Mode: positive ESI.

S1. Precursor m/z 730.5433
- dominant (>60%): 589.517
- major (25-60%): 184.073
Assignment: Ion formula probably C40H77NO8P+. Class: Glycerophospholipids. Confidence 0.87. Retention 407 s.
Fragment ions: 589.517: C38H69O4+; 184.073: C5H15NO4P+

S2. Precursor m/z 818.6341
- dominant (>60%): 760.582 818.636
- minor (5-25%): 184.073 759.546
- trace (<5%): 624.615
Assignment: Ion formula probably C47H90NNaO6P+. This ion alone may not settle the call. Some main peaks are unassigned, so the spectrum may be mixed. Retention 464 s.

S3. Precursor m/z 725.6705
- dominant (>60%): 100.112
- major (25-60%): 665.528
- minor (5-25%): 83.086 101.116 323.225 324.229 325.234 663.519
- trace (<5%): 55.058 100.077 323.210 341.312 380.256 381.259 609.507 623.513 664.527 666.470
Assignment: By mass alone: 100.112 C6H14N+, 83.086 C6H11+. No formula scored well. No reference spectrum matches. Retention 532 s.

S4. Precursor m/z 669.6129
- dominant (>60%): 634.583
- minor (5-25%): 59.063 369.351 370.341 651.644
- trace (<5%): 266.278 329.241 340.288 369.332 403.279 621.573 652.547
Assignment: Ion formula C43H82NaO3+; adduct and structure open. This ion alone may not settle the call. Retention 548 s.

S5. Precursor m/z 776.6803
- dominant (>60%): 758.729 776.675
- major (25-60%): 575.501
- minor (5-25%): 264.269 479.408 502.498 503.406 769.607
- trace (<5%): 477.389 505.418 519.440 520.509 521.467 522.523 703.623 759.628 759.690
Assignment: Ion formula probably C48H90NO6+. A better scan would help confirm this. Retention 578 s.

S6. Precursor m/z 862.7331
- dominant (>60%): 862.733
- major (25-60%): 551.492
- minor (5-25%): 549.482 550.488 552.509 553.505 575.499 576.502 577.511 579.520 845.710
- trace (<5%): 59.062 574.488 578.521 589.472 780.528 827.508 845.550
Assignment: Ion formula probably C53H98NO7+. The selected precursor is its M+2 isotope peak. Confidence 0.78. Retention 586 s.

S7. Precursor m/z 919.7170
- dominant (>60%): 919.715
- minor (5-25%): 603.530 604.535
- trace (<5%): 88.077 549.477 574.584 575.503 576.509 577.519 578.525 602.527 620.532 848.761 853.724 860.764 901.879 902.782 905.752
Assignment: Ion formula probably C57H100KO6+. Retention 622 s.
Fragment ions: 919.715: C57H100KO6+ (precursor); 604.535: C41H73K+•; 603.530: C41H72K+; 577.519: C37H69O4+; 576.509: C37H68O4+•; 575.503: C37H67O4+; 549.477: C37H66K+

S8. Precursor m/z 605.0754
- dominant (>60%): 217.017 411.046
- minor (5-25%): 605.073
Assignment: Ranked ion formulas (unconfirmed): C18H27N2O17P2+ 0.09. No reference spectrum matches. Retention 765 s.

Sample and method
Organism: Homo sapiens
Method: positive mode QTOF
Material: fasted plasma
Clinical group: bipolar disorder (type I)
Title: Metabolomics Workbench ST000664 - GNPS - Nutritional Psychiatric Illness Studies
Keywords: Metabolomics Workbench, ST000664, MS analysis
